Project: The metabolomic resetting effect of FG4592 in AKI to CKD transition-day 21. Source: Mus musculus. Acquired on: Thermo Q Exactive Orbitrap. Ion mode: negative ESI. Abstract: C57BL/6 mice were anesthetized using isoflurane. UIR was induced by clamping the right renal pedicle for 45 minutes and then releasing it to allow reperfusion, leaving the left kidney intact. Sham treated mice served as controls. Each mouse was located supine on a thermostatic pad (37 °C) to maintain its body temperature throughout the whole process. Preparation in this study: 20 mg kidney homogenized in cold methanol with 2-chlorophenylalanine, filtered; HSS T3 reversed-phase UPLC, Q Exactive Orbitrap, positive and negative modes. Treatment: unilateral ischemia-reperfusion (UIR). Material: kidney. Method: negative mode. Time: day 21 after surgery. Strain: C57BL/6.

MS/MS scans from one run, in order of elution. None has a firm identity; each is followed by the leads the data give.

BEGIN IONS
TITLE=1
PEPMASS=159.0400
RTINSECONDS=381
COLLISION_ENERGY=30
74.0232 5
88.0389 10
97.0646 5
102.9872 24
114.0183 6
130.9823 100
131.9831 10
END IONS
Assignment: Small ions: 114.0183 C4H4NO3-, 88.0389 C3H6NO2-. The spectrum may be mixed.

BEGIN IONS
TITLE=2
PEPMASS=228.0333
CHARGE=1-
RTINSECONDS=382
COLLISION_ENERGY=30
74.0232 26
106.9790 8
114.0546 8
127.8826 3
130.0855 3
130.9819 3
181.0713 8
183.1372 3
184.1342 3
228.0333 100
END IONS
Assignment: Small ions: 74.0232 C2H4NO2-. Often a marker: 74.0232 (glycinate); isomers are possible. Tentative formulas, best first: C9H10NO4S- (39% of fragment height). The spectrum may be mixed.

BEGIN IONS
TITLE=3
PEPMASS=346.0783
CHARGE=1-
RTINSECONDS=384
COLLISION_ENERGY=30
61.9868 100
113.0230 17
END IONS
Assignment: Tentative formulas, best first: C13H16NO10- (90% of fragment height).

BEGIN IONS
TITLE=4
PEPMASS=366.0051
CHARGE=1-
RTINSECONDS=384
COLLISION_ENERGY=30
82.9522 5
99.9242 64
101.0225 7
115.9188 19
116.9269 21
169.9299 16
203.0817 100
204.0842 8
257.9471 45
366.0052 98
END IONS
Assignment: Reads as inorganic or metal-containing ion.

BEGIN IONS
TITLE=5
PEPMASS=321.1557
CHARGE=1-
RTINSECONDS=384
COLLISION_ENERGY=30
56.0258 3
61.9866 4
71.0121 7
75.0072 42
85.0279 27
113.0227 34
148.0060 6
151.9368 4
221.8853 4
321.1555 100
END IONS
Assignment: Small ions: 75.0072 C2H3O3-, 71.0121 C3H3O2-. Tentative formulas, best first: C15H21N4O4- (79% of fragment height).

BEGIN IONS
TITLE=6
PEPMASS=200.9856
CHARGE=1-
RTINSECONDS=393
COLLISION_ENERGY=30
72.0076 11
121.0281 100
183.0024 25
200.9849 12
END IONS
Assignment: Losses from the precursor: SO3 to 121.0281. Tentative formulas, best first: C7H5O5S- (30% of fragment height).

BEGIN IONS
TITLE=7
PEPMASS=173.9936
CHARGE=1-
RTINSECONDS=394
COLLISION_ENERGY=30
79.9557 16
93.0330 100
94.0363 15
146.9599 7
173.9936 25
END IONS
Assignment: Tentative formulas, best first: C6H5ClNO3- (47% of fragment height).

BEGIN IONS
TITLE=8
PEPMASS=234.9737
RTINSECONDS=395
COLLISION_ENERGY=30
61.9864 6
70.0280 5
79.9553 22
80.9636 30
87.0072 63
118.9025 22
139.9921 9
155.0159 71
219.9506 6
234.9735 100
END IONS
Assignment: Losses from the precursor: SO3 to 155.0159. Tentative formulas, best first: C7H7O5S2- (76% of fragment height). The first would be C7H8O5S2 as [M-H]-. Assuming C7H7O5S2-: peaks explained: 155.0159 C7H7O2S-, 87.0072 C3H3O3-, 80.9636 HO3S-.
